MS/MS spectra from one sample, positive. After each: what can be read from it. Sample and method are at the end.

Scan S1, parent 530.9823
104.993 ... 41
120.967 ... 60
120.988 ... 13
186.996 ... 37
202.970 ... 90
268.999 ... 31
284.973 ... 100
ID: Likely inorganic or metal-containing ion. Retention 0.7 min.

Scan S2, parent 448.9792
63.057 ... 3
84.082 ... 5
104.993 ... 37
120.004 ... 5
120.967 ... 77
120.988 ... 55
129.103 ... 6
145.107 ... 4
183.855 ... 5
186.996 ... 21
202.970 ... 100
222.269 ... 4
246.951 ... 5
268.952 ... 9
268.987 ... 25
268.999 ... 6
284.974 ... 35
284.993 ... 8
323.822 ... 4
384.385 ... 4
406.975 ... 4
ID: Likely inorganic or metal-containing ion. Retention 0.7 min.

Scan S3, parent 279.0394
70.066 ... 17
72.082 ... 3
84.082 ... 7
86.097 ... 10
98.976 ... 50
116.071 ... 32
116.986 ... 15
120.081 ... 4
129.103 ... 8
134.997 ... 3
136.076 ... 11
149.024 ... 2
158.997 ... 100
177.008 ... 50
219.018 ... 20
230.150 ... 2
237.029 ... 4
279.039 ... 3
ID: Precursor loses C2H4O2 to 219.018, C6H10O5 to 116.986, C6H12O6 to 98.976. Low-mass fragments fit 116.071 C5H10NO2+, 84.082 C5H10N+. Retention 0.9 min.

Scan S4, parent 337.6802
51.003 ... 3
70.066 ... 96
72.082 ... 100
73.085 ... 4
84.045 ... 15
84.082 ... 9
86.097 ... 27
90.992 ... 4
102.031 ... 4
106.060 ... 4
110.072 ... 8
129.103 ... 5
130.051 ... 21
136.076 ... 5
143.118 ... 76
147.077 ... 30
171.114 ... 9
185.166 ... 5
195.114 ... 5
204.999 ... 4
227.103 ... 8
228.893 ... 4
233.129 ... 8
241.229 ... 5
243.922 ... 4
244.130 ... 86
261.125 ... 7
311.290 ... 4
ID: Low-mass fragments fit 136.076 C8H10NO+, 130.051 C5H8NO3+, 129.103 C6H13N2O+, 110.072 C5H8N3+, 86.097 C5H12N+. Retention 0.9 min.

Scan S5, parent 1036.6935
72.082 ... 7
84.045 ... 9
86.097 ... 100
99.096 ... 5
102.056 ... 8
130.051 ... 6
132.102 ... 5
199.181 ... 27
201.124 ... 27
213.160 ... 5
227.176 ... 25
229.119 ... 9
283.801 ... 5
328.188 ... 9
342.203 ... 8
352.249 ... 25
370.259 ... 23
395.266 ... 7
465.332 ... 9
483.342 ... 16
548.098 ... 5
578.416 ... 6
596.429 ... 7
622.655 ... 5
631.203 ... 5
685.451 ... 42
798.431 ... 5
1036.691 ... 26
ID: Ion C53H94N7O13+, likely [M+H]+ of C53H93N7O13; structure open. Retention 0.9 min.
Peak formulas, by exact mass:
  72.082: C4H10N+
  84.045: C4H6NO+
  86.097: C5H12N+
  102.056: C4H8NO2+
  130.051: C5H8NO3+
  132.102: C6H14NO2+
  199.181: C11H23N2O+
  201.124: C9H17N2O3+
  213.160: C11H21N2O2+
  227.176: C12H23N2O2+
  229.119: C10H17N2O4+
  328.188: C15H26N3O5+
  342.203: C16H28N3O5+
  352.249: C20H34NO4+
  1036.691: C53H94N7O13+ precursor
Chance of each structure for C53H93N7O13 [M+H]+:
  Surfactin C, CC(C)CCCCCCCCCC1CC(O)=NC(CCC(=O)O)C(O)=NC(CC(C)C)C(O)=NC(CC(C)C)C(O)=NC(C(C)C)C(O)=NC(CC(=O)O)C(O)=NC(CC(C)C)C(O)=NC(CC(C)C)C(=O)O1 0.30
  CC(C)CCCCCCCCCCC1OC(=O)C(CC(C)C)NC(=O)C(CC(C)C)NC(=O)C(CC(=O)O)NC(=O)C(C(C)C)NC(=O)C(CC(C)C)NC(=O)C(CC(C)C)NC(=O)C(CCC(=O)O)NC1=O 0.10
  CCCCCCCCCCCCC1CC(=O)NC(CCC(=O)O)C(=O)NC(CC(C)C)C(=O)NC(CC(C)C)C(=O)NC(C(C)C)C(=O)NC(CC(=O)O)C(=O)NC(CC(C)C)C(=O)NC(CC(C)C)C(=O)O1 0.08
  CCC(C)CCCCCCCCC1CC(=O)NC(CCC(=O)O)C(=O)NC(CC(C)C)C(=O)NC(CC(C)C)C(=O)NC(C(C)C)C(=O)NC(CC(=O)O)C(=O)NC(CC(C)C)C(=O)NC(C(C)CC)C(=O)O1 0.04
  CCC(C)CCCCCCCCC1CC(O)=NC(CCC(=O)O)C(O)=NC(CC(C)C)C(O)=NC(CC(C)C)C(O)=NC(C(C)C)C(O)=NC(CC(=O)O)C(O)=NC(CC(C)C)C(O)=NC(CC(C)C)C(=O)O1 0.04
  something else 0.44

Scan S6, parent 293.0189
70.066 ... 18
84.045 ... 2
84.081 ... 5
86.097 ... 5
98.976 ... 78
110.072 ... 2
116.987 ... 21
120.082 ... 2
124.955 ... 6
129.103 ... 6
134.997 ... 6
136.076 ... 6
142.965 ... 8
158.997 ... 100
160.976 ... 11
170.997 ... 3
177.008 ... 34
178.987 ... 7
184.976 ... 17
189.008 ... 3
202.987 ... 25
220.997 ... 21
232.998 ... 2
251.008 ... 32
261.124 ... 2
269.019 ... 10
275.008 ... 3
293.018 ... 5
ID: Reads as calcium adduct ion (CaC8H13O9+). Retention 0.9 min.

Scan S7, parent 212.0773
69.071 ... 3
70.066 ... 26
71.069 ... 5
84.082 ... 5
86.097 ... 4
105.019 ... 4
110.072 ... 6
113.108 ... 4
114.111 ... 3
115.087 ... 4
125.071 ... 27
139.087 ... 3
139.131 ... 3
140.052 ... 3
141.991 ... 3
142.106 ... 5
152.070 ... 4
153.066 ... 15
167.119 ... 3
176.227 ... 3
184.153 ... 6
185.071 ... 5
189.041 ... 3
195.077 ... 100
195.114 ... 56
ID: The ion is C6H14NO7+. Another ion of the same compound would help confirm this. Much of the strong signal is not assigned to this ion. Retention 0.9 min.

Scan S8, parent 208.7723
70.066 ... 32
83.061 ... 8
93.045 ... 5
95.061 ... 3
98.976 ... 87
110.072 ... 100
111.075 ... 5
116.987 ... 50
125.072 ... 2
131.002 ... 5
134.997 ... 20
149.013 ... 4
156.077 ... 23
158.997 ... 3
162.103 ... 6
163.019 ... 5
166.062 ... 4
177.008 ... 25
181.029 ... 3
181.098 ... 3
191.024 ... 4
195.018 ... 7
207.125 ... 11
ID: No annotation. Retention 1.0 min.

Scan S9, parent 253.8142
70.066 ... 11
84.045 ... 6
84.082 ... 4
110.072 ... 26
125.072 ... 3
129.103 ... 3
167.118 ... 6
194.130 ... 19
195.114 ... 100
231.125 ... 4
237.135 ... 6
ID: Not annotated. Retention 1.1 min.

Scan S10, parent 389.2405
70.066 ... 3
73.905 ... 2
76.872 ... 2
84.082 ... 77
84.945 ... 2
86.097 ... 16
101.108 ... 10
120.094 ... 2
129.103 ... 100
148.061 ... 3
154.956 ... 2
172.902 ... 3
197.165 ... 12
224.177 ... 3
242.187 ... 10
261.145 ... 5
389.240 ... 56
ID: Tentatively Lys-Ile-Glu, CCC(C)C(NC(=O)C(N)CCCCN)C(=O)NC(CCC(=O)O)C(=O)O or a related isomer (C17H32N4O6, [M+H]+). Likely class: Polypeptides. Retention 1.1 min.
Peak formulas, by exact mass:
  84.082: C5H10N+
  86.097: C5H12N+
  101.108: C5H13N2+
  129.103: C6H13N2O+
  197.165: C11H21N2O+
  242.187: C12H24N3O2+
  261.145: C11H21N2O5+
  389.240: C17H33N4O6+ precursor
Chance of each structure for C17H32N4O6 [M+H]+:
  Lys-Ile-Glu, CCC(C)C(NC(=O)C(N)CCCCN)C(=O)NC(CCC(=O)O)C(=O)O 0.30
  Lys-Leu-Glu, CC(C)CC(NC(=O)C(N)CCCCN)C(=O)NC(CCC(=O)O)C(=O)O 0.11
  something else 0.59

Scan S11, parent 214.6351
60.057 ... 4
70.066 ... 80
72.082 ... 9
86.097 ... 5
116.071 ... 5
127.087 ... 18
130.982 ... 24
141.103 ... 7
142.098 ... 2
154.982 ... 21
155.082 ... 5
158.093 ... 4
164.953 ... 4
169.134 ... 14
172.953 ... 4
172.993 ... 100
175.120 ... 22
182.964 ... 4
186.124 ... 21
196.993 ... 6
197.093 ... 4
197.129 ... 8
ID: No annotation. Retention 1.2 min.

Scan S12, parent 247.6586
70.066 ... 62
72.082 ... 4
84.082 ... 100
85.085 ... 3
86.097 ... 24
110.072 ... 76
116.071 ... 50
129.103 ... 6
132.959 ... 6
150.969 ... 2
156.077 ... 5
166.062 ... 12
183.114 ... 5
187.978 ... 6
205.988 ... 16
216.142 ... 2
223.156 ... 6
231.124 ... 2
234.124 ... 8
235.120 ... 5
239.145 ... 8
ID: Unassigned. Retention 1.3 min.

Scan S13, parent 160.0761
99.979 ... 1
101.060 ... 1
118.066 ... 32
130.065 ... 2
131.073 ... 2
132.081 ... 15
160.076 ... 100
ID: Likely Indole-3-acetaldehyde, O=CCc1c[nH]c2ccccc12 or a close isomer (C10H9NO, [M+H]+). Likely class: Indoles and derivatives. Retention 1.4 min.
Peak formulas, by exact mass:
  118.066: C8H8N+
  130.065: C9H8N+
  132.081: C9H10N+
  160.076: C10H10NO+ precursor
Chance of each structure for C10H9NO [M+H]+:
  Indole-3-acetaldehyde, O=CCc1c[nH]c2ccccc12 0.38
  something else 0.62

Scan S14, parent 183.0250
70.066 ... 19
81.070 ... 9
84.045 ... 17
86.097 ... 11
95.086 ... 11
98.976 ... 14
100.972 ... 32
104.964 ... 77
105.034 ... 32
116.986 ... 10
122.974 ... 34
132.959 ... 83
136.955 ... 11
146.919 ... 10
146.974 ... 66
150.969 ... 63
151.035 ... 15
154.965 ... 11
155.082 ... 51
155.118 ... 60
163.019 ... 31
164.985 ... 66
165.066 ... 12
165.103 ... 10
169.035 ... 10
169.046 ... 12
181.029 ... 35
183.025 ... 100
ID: Precursor loses HF to 163.019. Low-mass fragments fit 84.045 C4H6NO+. Retention 1.4 min.

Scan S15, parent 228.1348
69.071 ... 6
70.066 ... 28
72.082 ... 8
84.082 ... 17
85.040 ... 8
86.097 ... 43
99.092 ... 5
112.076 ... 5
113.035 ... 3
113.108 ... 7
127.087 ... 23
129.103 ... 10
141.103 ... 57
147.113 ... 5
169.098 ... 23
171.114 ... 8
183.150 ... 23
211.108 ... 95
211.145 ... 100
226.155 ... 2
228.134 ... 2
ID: Ion C10H18N3O3+, likely [M+H]+ of C10H17N3O3; structure open. Retention 1.6 min.
Peak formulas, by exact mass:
  69.071: C5H9+
  70.066: C4H8N+
  72.082: C4H10N+
  84.082: C5H10N+
  85.040: C3H5N2O+
  86.097: C5H12N+
  99.092: C5H11N2+
  112.076: C6H10NO+
  113.108: C6H13N2+
  127.087: C6H11N2O+
  129.103: C6H13N2O+
  141.103: C7H13N2O+
  147.113: C6H15N2O2+
  169.098: C8H13N2O2+
  171.114: C8H15N2O2+
  211.108: C10H15N2O3+
  228.134: C10H18N3O3+ precursor
Chance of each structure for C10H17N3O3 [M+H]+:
  Cordycedipeptide A, CCC(C)C1NC(=O)C(CC(N)=O)NC1=O 0.08
  CC(C)CC1NC(=O)C(CC(N)=O)NC1=O 0.06
  something else 0.86

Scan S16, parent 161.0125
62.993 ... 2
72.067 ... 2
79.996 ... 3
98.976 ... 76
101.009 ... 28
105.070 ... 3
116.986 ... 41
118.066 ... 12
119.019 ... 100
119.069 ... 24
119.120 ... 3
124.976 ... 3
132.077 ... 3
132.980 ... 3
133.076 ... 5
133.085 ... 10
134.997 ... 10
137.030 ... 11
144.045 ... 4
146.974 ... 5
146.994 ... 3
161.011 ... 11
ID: Reads as magnesium adduct ion (MgC4H9O3S+). Retention 1.7 min.

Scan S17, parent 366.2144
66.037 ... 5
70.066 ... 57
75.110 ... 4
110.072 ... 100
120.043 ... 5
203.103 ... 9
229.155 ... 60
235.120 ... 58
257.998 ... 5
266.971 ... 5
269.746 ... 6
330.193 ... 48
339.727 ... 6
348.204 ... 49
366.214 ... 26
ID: Ion C17H28N5O4+, likely [M+H]+ of C17H27N5O4; structure open. Retention 1.7 min.
Peak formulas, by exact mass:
  70.066: C4H8N+
  110.072: C5H8N3+
  203.103: C8H15N2O4+
  229.155: C11H21N2O3+
  235.120: C11H15N4O2+
  330.193: C17H24N5O2+
  348.204: C17H26N5O3+
  366.214: C17H28N5O4+ precursor
Chance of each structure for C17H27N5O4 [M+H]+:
  CC(C)CC(NC(=O)C1CCCN1C(=O)C(N)Cc1cnc[nH]1)C(=O)O 0.28
  CCC(C)C(NC(=O)C1CCCN1C(=O)C(N)Cc1cnc[nH]1)C(=O)O 0.17
  something else 0.55

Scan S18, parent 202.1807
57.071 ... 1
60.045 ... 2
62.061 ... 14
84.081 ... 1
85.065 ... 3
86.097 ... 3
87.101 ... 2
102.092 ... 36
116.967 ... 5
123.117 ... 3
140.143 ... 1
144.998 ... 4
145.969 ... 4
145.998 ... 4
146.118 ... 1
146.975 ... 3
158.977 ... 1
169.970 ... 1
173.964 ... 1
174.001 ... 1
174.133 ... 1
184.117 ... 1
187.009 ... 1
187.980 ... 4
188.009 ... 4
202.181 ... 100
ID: Tentatively 4-Hydroxy-1-(2-hydroxyethyl)-2,2,6,6-tetramethylpiperidine, CC1(C)CC(O)CC(C)(C)N1CCO or a related isomer (C11H23NO2, [M+H]+). A better scan would help confirm this. Retention 1.9 min.
Peak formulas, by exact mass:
  60.045: C2H6NO+
  62.061: C2H8NO+
  85.065: C5H9O+
  86.097: C5H12N+
  102.092: C5H12NO+
  123.117: C9H15+
  202.181: C11H24NO2+ precursor
Chance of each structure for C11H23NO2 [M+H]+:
  4-Hydroxy-1-(2-hydroxyethyl)-2,2,6,6-tetramethylpiperidine, CC1(C)CC(O)CC(C)(C)N1CCO 0.44
  1-(2-hydroxyethyl)-2,2,5,5-tetramethylpiperidin-4-ol, CC1(C)CN(CCO)C(C)(C)CC1O 0.09
  1-hydroxy-2,2,6-trimethyl-6-propylpiperidin-4-ol, CCCC1(C)CC(O)CC(C)(C)N1O 0.05
  1-(2-hydroxyethyl)-2,2,5,6-tetramethylpiperidin-4-ol, CC1C(O)CC(C)(C)N(CCO)C1C 0.03
  something else 0.39

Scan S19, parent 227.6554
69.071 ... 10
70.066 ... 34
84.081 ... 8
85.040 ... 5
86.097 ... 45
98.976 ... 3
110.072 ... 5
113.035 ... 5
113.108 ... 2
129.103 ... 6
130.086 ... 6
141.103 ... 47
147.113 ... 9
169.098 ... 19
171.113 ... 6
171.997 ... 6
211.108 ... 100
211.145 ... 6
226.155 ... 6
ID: No annotation. Retention 2.0 min.

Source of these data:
Organism or sample type: Pseudomonas putida
Mass spectrometer: Q Exactive
Study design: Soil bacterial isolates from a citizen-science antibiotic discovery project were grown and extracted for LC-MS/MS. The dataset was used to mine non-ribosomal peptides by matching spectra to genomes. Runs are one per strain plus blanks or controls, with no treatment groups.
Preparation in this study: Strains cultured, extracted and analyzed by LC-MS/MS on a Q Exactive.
Strain: 16YSM-E48
Project: Tiny Earth JGI strains Batch 1
